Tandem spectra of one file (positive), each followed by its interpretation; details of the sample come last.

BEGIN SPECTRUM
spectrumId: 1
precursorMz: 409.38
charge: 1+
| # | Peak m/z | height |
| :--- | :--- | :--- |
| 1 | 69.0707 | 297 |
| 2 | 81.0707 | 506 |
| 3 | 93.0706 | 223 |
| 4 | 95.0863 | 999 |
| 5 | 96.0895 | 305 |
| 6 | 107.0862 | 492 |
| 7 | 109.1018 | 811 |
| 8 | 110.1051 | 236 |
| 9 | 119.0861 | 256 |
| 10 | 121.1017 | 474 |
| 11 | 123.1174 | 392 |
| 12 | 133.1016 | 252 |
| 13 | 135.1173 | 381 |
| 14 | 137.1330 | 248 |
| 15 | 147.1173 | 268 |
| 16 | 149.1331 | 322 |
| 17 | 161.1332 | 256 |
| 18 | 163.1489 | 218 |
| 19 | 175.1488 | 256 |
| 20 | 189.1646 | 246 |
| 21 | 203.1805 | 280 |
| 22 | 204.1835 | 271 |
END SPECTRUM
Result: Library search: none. Formula: undetermined. Small ions: 161.1332 C12H17+, 149.1331 C11H17+, 137.1330 C10H17+, 119.0861 C9H11+, 109.1018 C8H13+, 107.0862 C8H11+. tR 7.8 min.

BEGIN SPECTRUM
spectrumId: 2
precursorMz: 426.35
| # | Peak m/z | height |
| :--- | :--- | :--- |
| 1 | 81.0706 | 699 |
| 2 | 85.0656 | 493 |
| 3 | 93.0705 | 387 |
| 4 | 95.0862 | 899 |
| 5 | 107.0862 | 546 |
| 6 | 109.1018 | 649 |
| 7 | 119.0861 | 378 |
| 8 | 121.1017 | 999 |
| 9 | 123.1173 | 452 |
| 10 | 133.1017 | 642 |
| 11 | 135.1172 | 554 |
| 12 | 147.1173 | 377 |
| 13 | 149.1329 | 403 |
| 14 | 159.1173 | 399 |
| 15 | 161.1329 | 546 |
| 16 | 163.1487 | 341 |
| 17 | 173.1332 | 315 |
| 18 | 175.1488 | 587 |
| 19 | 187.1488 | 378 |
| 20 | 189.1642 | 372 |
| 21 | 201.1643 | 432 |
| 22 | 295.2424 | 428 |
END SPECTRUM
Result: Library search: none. Formula: undetermined. Small ions: 173.1332 C13H17+, 163.1487 C12H19+, 161.1329 C12H17+, 159.1173 C12H15+, 149.1329 C11H17+, 119.0861 C9H11+, 109.1018 C8H13+, 93.0705 C7H9+. tR 7.8 min.

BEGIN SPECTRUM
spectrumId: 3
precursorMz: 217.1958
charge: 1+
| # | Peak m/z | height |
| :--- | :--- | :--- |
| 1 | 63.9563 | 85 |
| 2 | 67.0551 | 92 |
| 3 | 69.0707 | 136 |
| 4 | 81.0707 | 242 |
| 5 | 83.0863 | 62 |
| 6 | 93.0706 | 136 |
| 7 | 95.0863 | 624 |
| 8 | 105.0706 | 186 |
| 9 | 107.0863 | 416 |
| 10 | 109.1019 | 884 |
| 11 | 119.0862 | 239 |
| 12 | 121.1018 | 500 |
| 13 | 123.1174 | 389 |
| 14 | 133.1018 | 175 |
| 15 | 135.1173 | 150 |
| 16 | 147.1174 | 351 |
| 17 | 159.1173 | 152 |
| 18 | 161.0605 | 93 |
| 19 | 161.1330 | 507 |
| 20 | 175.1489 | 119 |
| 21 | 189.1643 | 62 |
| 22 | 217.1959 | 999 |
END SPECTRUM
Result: The ion at 109.1019 would be the monomer if this is a proton-bound dimer. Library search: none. Formula: undetermined. Small ions: 161.1330 C12H17+, 159.1173 C12H15+. tR 7.8 min.

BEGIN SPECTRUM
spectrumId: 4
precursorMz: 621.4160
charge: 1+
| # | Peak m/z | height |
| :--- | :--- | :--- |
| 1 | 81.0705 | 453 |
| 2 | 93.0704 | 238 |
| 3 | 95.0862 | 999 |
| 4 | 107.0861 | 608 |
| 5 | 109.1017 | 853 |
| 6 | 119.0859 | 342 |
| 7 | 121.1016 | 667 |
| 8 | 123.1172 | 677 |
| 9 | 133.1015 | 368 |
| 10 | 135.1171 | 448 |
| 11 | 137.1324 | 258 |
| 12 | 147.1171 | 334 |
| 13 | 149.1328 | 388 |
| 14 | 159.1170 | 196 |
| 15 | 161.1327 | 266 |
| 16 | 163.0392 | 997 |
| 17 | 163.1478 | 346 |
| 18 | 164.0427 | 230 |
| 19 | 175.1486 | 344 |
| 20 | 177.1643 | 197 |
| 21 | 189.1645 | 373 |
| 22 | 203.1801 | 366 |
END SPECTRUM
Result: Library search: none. Formula: undetermined. Small ions: 163.1478 C12H19+, 161.1327 C12H17+, 159.1170 C12H15+, 149.1328 C11H17+, 137.1324 C10H17+, 119.0859 C9H11+, 109.1017 C8H13+, 107.0861 C8H11+, 95.0862 C7H11+, 93.0704 C7H9+, 81.0705 C6H9+. tR 7.8 min.

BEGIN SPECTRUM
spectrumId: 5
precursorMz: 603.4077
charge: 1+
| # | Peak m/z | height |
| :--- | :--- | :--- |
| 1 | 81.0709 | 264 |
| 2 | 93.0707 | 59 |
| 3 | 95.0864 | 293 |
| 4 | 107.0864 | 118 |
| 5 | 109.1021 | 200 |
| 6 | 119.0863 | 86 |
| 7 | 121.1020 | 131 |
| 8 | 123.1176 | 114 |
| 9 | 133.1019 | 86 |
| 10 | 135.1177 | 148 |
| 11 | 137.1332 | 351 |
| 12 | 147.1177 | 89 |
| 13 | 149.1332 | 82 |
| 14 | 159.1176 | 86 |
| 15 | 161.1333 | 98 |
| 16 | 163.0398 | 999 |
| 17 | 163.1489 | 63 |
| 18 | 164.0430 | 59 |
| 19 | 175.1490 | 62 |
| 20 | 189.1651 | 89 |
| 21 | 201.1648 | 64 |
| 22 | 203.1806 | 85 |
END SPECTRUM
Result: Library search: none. Formula: undetermined. Small ions: 163.1489 C12H19+, 159.1176 C12H15+. tR 7.8 min.

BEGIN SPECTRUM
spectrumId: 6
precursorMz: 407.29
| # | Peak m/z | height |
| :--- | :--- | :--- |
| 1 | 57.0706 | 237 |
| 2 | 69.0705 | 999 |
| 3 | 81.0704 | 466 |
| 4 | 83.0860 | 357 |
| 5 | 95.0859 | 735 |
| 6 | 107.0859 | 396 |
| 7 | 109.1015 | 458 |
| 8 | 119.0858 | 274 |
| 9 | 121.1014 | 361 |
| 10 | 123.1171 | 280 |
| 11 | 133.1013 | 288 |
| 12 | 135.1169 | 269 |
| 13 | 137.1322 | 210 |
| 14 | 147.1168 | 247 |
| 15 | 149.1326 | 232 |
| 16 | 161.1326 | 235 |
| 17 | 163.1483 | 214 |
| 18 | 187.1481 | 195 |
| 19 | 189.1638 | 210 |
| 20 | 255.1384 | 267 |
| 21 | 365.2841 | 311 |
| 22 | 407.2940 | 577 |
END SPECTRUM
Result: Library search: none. Formula: undetermined. Small ions: 163.1483 C12H19+, 161.1326 C12H17+, 149.1326 C11H17+, 137.1322 C10H17+, 119.0858 C9H11+, 109.1015 C8H13+, 107.0859 C8H11+, 95.0859 C7H11+, 83.0860 C6H11+, 81.0704 C6H9+, 69.0705 C5H9+. tR 7.8 min.

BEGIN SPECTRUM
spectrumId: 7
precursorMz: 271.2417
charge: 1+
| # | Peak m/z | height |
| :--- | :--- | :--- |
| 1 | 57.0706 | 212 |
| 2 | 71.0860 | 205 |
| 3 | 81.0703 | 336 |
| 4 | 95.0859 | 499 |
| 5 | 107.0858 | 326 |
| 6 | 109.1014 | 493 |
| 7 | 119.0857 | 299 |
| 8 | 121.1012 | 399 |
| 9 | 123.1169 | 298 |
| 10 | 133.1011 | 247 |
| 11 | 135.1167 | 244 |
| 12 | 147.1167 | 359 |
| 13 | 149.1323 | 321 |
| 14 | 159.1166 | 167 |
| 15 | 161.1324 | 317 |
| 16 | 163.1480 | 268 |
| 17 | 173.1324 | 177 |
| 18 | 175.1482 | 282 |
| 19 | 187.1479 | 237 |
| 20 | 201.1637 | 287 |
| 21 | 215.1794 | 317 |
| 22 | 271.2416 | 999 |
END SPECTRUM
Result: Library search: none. Formula: undetermined. Small ions: 173.1324 C13H17+, 163.1480 C12H19+, 161.1324 C12H17+, 159.1166 C12H15+, 149.1323 C11H17+, 119.0857 C9H11+, 109.1014 C8H13+, 107.0858 C8H11+, 95.0859 C7H11+, 81.0703 C6H9+, 71.0860 C5H11+. tR 7.8 min.

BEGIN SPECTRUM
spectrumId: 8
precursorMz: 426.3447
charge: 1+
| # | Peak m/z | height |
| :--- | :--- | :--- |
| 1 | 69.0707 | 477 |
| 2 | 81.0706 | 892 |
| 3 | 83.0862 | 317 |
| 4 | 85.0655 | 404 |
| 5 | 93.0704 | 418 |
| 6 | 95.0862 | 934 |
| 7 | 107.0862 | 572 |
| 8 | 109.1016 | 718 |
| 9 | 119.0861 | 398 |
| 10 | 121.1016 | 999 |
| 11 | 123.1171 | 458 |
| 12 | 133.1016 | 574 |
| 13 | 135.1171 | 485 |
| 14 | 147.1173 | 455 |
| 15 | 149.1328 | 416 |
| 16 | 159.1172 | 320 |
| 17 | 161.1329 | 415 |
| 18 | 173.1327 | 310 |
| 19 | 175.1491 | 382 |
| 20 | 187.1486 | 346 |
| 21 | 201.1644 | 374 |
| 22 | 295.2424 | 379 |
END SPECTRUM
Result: Composition C29H45O2+; not identified further. What was isolated is the M+1 isotope of that ion. tR 7.9 min.

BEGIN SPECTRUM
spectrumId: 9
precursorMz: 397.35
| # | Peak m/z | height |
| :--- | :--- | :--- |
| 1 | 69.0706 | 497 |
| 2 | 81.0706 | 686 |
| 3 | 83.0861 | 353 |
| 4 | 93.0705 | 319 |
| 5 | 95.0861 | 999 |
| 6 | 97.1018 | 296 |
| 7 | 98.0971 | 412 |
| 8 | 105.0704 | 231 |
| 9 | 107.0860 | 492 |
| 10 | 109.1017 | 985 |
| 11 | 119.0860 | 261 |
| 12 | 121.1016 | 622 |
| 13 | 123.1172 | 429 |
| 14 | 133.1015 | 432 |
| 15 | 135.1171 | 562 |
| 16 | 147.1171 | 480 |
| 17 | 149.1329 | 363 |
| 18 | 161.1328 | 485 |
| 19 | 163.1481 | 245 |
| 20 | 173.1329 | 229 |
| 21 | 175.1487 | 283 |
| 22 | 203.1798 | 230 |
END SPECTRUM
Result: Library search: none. Formula: undetermined. Small ions: 173.1329 C13H17+, 163.1481 C12H19+, 161.1328 C12H17+, 149.1329 C11H17+, 119.0860 C9H11+, 109.1017 C8H13+, 107.0860 C8H11+, 105.0704 C8H9+, 98.0971 C6H12N+, 97.1018 C7H13+, 95.0861 C7H11+, 93.0705 C7H9+, 83.0861 C6H11+. tR 7.9 min.

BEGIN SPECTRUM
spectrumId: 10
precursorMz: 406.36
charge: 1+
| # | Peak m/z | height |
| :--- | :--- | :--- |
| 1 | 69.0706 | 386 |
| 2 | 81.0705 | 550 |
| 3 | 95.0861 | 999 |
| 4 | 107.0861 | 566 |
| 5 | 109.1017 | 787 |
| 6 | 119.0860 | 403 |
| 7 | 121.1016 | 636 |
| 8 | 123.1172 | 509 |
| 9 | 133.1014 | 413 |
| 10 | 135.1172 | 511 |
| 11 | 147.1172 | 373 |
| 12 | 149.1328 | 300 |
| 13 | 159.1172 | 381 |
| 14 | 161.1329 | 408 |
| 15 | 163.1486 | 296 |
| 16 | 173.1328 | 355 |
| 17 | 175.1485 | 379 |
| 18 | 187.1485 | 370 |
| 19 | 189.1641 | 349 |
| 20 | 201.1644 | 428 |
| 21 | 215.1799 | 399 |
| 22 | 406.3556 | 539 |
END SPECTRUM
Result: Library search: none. Formula: undetermined. Small ions: 173.1328 C13H17+, 163.1486 C12H19+, 161.1329 C12H17+, 159.1172 C12H15+, 149.1328 C11H17+, 119.0860 C9H11+, 109.1017 C8H13+, 107.0861 C8H11+, 95.0861 C7H11+. tR 7.9 min.

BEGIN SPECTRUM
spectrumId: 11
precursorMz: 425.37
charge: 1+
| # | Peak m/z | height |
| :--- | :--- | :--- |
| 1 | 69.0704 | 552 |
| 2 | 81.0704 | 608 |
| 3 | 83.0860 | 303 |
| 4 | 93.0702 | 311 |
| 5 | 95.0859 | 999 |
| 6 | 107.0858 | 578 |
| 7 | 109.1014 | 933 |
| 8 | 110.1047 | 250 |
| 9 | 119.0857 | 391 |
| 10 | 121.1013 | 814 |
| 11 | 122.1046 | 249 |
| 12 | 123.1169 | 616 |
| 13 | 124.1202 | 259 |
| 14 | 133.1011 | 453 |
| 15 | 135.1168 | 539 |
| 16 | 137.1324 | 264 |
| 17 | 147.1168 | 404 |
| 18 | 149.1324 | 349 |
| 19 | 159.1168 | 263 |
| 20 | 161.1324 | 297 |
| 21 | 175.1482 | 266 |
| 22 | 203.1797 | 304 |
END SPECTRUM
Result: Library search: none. Formula: undetermined. Small ions: 161.1324 C12H17+, 159.1168 C12H15+, 149.1324 C11H17+, 137.1324 C10H17+, 119.0857 C9H11+, 109.1014 C8H13+, 107.0858 C8H11+, 95.0859 C7H11+, 93.0702 C7H9+, 83.0860 C6H11+, 81.0704 C6H9+, 69.0704 C5H9+. tR 7.9 min.

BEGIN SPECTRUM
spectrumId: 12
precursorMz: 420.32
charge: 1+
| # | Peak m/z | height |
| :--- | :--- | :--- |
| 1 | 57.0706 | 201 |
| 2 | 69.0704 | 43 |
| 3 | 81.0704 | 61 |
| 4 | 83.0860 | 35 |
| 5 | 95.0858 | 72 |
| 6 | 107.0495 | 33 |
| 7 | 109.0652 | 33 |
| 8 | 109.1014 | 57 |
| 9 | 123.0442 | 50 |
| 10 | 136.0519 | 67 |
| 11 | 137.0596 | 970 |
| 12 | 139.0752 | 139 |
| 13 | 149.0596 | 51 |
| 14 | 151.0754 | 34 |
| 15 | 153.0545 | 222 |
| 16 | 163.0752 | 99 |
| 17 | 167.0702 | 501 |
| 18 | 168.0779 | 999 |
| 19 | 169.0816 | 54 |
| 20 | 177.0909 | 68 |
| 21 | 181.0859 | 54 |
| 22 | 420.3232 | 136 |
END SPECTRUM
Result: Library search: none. Formula: undetermined. Small ions: 153.0545 C8H9O3+, 123.0442 C7H7O2+, 109.1014 C8H13+, 95.0858 C7H11+, 81.0704 C6H9+. tR 7.9 min.

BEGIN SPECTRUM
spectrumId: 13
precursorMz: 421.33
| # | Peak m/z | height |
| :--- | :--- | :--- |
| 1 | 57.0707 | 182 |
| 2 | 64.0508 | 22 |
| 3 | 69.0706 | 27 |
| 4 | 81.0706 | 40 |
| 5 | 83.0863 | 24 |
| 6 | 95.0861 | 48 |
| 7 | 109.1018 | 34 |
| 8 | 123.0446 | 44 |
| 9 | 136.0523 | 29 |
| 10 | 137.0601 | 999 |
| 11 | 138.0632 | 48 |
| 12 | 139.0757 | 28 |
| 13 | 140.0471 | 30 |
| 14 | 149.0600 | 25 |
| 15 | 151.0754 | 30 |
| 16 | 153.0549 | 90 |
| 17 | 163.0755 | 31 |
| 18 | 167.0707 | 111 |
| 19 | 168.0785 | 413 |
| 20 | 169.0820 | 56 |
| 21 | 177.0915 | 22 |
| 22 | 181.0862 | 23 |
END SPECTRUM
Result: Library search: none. Formula: undetermined. Small ions: 167.0707 C9H11O3+, 153.0549 C8H9O3+, 137.0601 C8H9O2+. tR 7.9 min.

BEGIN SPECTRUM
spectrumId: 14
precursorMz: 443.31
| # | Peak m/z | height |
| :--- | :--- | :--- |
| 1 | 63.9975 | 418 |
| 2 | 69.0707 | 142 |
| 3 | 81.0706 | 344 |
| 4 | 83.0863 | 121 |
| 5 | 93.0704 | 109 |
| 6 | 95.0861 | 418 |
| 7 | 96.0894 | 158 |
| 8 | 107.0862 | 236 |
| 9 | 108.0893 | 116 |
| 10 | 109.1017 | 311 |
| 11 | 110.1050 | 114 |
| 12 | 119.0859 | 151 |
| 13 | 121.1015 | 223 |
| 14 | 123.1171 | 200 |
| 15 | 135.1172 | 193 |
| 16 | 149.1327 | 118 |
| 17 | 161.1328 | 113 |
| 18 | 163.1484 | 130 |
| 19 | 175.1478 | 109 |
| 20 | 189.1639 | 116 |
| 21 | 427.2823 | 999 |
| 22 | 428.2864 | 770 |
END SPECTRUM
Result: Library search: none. Formula: undetermined. Small ions: 163.1484 C12H19+, 161.1328 C12H17+, 149.1327 C11H17+, 119.0859 C9H11+, 109.1017 C8H13+, 107.0862 C8H11+, 95.0861 C7H11+, 93.0704 C7H9+. tR 7.9 min.

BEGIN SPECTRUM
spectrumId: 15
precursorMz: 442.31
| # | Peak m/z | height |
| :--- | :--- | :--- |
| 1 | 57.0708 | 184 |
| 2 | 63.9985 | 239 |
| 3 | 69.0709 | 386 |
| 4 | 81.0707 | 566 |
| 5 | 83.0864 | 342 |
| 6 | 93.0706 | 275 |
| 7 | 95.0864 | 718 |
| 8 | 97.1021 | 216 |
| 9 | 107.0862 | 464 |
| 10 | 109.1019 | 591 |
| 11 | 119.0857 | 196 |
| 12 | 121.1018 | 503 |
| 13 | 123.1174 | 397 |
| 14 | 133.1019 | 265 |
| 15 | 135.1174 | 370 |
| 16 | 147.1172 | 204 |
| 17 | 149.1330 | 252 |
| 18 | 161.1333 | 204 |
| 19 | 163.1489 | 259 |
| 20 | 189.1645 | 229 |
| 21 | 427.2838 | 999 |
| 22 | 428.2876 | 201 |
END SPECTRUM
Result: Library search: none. Formula: undetermined. Small ions: 149.1330 C11H17+, 119.0857 C9H11+. tR 7.9 min.

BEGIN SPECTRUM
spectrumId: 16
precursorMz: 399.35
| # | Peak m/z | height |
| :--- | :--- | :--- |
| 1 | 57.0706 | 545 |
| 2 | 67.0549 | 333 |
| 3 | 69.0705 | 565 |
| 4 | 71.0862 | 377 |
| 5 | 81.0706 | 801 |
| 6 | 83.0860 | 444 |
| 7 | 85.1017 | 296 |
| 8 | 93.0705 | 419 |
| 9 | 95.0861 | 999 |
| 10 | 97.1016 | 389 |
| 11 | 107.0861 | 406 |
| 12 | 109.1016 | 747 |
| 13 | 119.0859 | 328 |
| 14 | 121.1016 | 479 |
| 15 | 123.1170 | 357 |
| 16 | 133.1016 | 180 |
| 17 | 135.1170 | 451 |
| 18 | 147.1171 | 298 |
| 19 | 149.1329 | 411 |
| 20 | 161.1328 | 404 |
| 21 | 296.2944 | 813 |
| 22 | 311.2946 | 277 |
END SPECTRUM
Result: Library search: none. Formula: undetermined. Small ions: 161.1328 C12H17+, 149.1329 C11H17+, 119.0859 C9H11+, 109.1016 C8H13+, 107.0861 C8H11+, 97.1016 C7H13+, 95.0861 C7H11+, 93.0705 C7H9+, 85.1017 C6H13+, 83.0860 C6H11+, 71.0862 C5H11+. tR 7.9 min.

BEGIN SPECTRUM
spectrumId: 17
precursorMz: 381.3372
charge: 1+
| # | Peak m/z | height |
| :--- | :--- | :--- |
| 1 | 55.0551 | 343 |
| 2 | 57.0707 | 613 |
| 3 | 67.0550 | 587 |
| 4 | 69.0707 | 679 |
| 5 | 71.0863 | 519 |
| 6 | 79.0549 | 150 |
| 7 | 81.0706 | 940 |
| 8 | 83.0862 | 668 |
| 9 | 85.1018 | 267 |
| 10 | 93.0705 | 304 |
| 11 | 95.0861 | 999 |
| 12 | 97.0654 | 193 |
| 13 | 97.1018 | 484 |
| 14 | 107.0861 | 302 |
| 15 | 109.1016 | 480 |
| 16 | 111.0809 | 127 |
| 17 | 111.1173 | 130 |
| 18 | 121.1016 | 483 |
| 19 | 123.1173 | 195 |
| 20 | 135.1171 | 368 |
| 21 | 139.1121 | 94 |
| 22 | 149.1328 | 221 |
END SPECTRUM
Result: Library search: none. Formula: undetermined. Small ions: 149.1328 C11H17+, 139.1121 C9H15O+, 111.1173 C8H15+, 111.0809 C7H11O+, 109.1016 C8H13+, 107.0861 C8H11+, 97.1018 C7H13+, 97.0654 C6H9O+, 95.0861 C7H11+, 93.0705 C7H9+, 85.1018 C6H13+. tR 7.9 min.

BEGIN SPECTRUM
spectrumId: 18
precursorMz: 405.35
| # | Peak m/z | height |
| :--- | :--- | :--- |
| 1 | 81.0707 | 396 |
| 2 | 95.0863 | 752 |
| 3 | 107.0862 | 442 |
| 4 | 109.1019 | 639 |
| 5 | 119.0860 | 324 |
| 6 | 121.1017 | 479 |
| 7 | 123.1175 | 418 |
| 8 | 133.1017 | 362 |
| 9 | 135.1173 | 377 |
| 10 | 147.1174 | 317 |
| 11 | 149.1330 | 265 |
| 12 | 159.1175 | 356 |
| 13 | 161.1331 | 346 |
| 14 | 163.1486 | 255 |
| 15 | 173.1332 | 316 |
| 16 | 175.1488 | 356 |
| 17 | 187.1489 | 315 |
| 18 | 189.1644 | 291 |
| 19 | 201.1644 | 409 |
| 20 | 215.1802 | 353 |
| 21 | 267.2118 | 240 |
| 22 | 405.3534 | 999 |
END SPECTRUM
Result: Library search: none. Formula: undetermined. Small ions: 173.1332 C13H17+, 163.1486 C12H19+, 161.1331 C12H17+, 159.1175 C12H15+, 149.1330 C11H17+, 119.0860 C9H11+. tR 7.9 min.

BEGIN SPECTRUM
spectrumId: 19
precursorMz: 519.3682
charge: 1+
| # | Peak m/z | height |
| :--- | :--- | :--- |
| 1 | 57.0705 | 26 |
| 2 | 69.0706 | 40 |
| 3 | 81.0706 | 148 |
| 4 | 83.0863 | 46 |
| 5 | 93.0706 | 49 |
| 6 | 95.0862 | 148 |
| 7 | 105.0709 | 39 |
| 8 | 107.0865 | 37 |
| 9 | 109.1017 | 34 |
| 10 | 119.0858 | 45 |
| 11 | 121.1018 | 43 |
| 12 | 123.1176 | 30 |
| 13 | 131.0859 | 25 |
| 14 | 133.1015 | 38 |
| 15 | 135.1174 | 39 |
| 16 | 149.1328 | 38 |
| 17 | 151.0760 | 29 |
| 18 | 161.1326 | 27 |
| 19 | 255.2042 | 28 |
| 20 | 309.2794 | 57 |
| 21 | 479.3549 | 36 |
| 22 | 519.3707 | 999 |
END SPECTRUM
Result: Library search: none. Formula: undetermined. Small ions: 161.1326 C12H17+, 151.0760 C9H11O2+, 149.1328 C11H17+, 131.0859 C10H11+, 119.0858 C9H11+, 109.1017 C8H13+. tR 7.9 min.

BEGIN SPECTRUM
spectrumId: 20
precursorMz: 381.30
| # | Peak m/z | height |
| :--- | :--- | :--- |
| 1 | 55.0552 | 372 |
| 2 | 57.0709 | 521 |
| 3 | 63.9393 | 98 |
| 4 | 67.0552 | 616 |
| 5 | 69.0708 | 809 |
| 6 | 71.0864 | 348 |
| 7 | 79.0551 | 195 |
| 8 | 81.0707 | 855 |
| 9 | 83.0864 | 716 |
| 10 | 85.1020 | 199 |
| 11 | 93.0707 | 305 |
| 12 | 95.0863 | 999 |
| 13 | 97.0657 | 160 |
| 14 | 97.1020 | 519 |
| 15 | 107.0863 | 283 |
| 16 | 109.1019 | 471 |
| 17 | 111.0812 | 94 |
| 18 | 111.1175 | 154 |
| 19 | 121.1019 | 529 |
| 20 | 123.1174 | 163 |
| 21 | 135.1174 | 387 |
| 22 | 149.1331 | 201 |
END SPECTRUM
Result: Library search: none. Formula: undetermined. Small ions: 149.1331 C11H17+, 111.1175 C8H15+. tR 7.9 min.

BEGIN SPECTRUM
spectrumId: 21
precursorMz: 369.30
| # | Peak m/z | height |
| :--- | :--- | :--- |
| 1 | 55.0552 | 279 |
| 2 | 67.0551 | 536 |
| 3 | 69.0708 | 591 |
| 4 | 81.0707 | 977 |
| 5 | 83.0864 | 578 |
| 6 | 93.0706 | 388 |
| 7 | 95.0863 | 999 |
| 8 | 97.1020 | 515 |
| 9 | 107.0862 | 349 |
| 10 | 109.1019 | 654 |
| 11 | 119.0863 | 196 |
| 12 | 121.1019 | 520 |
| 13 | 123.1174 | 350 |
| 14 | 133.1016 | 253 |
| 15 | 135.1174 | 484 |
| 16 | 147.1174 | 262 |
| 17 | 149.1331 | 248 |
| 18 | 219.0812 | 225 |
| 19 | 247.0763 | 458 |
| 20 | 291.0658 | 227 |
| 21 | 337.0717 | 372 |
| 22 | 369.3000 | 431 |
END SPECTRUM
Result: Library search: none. Formula: undetermined. Small ions: 149.1331 C11H17+, 107.0862 C8H11+. tR 7.9 min.

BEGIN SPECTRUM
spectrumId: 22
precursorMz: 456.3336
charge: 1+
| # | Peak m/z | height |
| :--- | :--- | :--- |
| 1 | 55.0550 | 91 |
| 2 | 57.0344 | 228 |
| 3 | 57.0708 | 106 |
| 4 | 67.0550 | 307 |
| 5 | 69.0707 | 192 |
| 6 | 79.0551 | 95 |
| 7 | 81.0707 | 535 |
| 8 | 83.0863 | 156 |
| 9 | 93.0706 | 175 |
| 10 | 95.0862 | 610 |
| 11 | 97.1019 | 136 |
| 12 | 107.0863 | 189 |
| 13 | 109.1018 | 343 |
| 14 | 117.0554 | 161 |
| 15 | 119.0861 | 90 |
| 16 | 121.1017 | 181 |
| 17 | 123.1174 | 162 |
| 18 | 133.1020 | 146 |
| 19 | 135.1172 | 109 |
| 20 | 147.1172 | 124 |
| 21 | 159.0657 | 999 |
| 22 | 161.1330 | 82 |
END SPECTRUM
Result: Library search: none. Formula: undetermined. Small ions: 161.1330 C12H17+, 159.0657 C7H11O4+, 119.0861 C9H11+, 109.1018 C8H13+. tR 8.0 min.

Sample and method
Organism: Euphorbiaceae
Mass spectrometer: Q-Exactive Plus
Preparation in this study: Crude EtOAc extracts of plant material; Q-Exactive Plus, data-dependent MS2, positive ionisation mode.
Method: Q-Exactive Plus, ddMS2, positive mode
Extract: ethyl acetate
Material: plant crude extract
Setting: New Caledonia
Study: New Caledonian Euphorbiaceae part1
